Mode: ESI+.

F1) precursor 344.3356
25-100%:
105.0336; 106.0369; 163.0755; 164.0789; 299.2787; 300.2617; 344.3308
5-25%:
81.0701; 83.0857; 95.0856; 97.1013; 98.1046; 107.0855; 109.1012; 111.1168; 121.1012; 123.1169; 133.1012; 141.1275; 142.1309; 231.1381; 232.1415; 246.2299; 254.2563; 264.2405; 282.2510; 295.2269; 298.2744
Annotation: Losses from the precursor: C2H7N to 299.2787. Small ions: 141.1275 C9H17O+, 133.1012 C10H13+, 123.1169 C9H15+, 121.1012 C9H13+, 111.1168 C8H15+, 109.1012 C8H13+, 107.0855 C8H11+, 97.1013 C7H13+, 95.0856 C7H11+, 83.0857 C6H11+, 81.0701 C6H9+. Observed at 632 s.

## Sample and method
Source given for the study: environmental samples
Acquired on: Q Exactive
Study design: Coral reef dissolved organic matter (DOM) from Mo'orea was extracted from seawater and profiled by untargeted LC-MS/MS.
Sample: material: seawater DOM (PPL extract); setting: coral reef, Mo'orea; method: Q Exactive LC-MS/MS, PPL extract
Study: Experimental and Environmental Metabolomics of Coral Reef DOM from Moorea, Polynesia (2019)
